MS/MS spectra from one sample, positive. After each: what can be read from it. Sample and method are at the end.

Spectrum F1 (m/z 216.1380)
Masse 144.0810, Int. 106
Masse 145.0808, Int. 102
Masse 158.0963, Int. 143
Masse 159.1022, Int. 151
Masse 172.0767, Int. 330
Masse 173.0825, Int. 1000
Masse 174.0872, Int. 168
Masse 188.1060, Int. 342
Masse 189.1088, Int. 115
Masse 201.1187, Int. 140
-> C14H18NO+; most likely C14H17NO as [M+H]+. No structure assigned. A better scan would help confirm this. It comes off at 142 s.
Peak formulas, by exact mass: 188.1060 C12H14NO+ (C2H4 lost) | 173.0825 C11H11NO+• | 158.0963 C11H12N+ (C3H6O lost) | 144.0810 C10H10N+ (C4H8O lost)
Ranked candidates for C14H17NO [M+H]+: 0.12 2-butan-2-yl-1-methylquinolin-4-one, CCC(C)c1cc(=O)c2ccccc2n1C | 0.05 2-butyl-1-methylquinolin-4-one, CCCCc1cc(=O)c2ccccc2n1C (in silico) | 0.83 none of these

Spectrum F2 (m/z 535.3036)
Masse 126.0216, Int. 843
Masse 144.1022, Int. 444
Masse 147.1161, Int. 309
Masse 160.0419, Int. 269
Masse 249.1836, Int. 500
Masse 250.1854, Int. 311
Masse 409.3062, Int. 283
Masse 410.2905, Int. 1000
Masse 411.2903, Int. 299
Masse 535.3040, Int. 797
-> C25H47N2O8S+; most likely C25H46N2O8S as [M+H]+. No structure assigned. It comes off at 137 s.
Peak formulas, by exact mass: 535.3040 C25H47N2O8S+ precursor | 249.1836 C16H25O2+ | 160.0419 C6H10NO2S+ | 147.1161 C11H15+ | 144.1022 C7H14NO2+ | 126.0216 C2H8NO3S+
Ranked candidates for C25H46N2O8S [M+H]+: 0.21 C[N+](C)(C)CC(CC(=O)[O-])OC(=O)CCCCCCCC=CCCCCCC(=O)NCCS(=O)(=O)O (in silico) | 0.79 none of these

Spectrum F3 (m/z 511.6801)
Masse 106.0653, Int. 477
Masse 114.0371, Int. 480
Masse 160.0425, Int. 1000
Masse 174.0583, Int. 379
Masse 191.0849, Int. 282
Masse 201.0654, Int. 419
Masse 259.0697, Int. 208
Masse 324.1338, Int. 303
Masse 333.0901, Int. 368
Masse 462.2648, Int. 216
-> By mass alone: 106.0653 C7H8N+. It comes off at 135 s.

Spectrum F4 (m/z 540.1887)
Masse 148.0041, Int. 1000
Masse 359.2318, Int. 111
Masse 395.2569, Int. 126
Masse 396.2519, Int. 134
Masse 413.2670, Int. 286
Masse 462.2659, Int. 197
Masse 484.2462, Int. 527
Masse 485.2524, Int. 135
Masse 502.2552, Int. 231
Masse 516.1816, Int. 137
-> No confident match or formula. It comes off at 133 s.

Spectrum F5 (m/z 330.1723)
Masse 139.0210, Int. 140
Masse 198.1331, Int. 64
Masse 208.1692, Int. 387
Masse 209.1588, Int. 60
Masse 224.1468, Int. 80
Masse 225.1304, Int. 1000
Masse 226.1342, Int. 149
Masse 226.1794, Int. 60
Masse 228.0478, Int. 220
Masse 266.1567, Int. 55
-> Ion formula probably C16H28NO4S+. A better scan would help confirm this. It comes off at 146 s.
Peak formulas, by exact mass: 266.1567 C15H24NOS+ (CH2O2 + H2O lost) | 226.1794 C13H24NO2+ | 225.1304 C13H21OS+ | 224.1468 C13H22NS+ | 208.1692 C13H22NO+ | 139.0210 C7H7OS+

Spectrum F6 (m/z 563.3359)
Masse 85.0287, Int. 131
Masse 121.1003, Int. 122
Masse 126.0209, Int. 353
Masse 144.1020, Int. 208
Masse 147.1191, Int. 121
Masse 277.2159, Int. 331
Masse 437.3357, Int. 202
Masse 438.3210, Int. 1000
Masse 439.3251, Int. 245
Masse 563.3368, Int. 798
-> Ion formula probably C27H51N2O8S+. It comes off at 145 s.
Peak formulas, by exact mass: 563.3368 C27H51N2O8S+ precursor | 437.3357 C25H45N2O4+ | 277.2159 C18H29O2+ | 147.1191 C8H19S+ | 144.1020 C7H14NO2+ | 121.1003 C9H13+ | 85.0287 C4H5O2+
Ranked candidates for C27H50N2O8S [M+H]+: 0.18 C[N+](C)(C)CC(CC(=O)[O-])OC(=O)CCCCCCCC=CCCCCCCCC(=O)NCCS(=O)(=O)O (in silico) | 0.82 none of these

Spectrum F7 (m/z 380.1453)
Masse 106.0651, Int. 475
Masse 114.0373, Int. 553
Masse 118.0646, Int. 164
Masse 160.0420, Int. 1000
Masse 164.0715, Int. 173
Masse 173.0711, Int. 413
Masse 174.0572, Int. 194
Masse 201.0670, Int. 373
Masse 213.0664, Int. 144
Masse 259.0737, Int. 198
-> By mass alone: 118.0646 C8H8N+, 106.0651 C7H8N+. It comes off at 140 s.

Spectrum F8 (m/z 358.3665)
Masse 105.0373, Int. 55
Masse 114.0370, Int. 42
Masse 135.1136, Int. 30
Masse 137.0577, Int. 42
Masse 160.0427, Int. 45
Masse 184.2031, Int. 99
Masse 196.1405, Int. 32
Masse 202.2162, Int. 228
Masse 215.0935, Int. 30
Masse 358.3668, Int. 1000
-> The ion is C22H48NO2+. A better scan would help confirm this. It comes off at 142 s.

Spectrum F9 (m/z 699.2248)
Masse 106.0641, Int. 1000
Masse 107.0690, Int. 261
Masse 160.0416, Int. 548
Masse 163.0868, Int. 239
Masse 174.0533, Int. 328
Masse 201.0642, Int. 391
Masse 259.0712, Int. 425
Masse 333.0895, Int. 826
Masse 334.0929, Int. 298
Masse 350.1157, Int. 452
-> [M+H]+ of C32H38N6O8S2; probably CC1(C)SC(C(NC(=O)C(N)c2ccccc2)C(=O)NC(C(=O)NC2C(=O)N3C2SC(C)(C)C3C(=O)O)c2ccccc2)NC1C(=O)O or a near isomer. Class: Peptidomimetics. It comes off at 132 s.
Peak formulas, by exact mass: 163.0868 C9H11N2O+ | 160.0416 C6H10NO2S+ | 106.0641 C7H8N+
Ranked candidates for C32H38N6O8S2 [M+H]+: 0.76 CC1(C)SC(C(NC(=O)C(N)c2ccccc2)C(=O)NC(C(=O)NC2C(=O)N3C2SC(C)(C)C3C(=O)O)c2ccccc2)NC1C(=O)O | 0.24 none of these

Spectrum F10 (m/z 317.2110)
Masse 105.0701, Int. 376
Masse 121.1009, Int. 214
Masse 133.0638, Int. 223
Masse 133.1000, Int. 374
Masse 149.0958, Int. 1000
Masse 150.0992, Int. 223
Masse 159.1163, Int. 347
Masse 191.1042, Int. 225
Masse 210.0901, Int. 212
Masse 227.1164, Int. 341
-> C20H29O3+; most likely C20H28O3 as [M+H]+. No structure assigned. Much of the strong signal is not assigned to this ion. It comes off at 141 s.

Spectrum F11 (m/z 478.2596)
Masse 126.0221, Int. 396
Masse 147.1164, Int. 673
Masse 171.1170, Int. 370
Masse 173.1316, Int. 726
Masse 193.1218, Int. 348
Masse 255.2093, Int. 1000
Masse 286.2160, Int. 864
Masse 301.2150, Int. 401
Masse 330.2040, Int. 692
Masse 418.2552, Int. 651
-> Ion formula probably C26H40NO5S+. A better scan would help confirm this. It comes off at 148 s.
Peak formulas, by exact mass: 418.2552 C24H36NO5+ (C2H4S lost) | 330.2040 C20H28NO3+ | 301.2150 C20H29O2+ | 286.2160 C19H28NO+ | 255.2093 C19H27+ | 193.1218 C12H17O2+ | 173.1316 C13H17+ | 171.1170 C13H15+ | 147.1164 C11H15+ | 126.0221 C2H8NO3S+

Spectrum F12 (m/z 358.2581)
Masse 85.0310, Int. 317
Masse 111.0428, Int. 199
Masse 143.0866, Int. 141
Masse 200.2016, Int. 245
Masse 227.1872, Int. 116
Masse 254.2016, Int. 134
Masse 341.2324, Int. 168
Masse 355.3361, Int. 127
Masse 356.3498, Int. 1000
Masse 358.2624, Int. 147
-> Precursor loses NH3 to 341.2324. It comes off at 147 s.

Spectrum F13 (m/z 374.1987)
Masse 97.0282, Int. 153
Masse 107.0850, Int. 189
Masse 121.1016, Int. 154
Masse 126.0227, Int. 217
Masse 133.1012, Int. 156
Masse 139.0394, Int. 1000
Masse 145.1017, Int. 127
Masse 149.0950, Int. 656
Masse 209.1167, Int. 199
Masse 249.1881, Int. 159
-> By mass alone: 145.1017 C11H13+, 139.0394 C7H7O3+, 133.1012 C10H13+, 121.1016 C9H13+, 107.0850 C8H11+. It comes off at 147 s.

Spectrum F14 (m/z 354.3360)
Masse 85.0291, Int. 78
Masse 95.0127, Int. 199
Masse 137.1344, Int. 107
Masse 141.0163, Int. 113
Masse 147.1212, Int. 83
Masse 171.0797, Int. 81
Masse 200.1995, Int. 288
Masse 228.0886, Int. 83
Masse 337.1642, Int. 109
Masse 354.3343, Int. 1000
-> Ion formula probably C22H44NO2+. It comes off at 149 s.

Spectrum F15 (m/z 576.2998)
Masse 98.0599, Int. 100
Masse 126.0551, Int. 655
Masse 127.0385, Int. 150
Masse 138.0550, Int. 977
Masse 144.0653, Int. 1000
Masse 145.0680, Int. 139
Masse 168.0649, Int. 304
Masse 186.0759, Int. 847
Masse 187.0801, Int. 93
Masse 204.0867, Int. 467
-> Ion formula probably C27H46NO12+. A better scan would help confirm this. It comes off at 150 s.
Peak formulas, by exact mass: 204.0867 C8H14NO5+ | 186.0759 C8H12NO4+ | 168.0649 C8H10NO3+ | 144.0653 C6H10NO3+ | 138.0550 C7H8NO2+ | 127.0385 C6H7O3+ | 126.0551 C6H8NO2+ | 98.0599 C5H8NO+

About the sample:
Species: Mus musculus
MS platform: impact
Genotype: ApoE knockout
Material: feces
Data set: ApoE-Knockout Mice Hypoxia Antibiotics
Keywords: Fecal, Mouse, Hypoxia
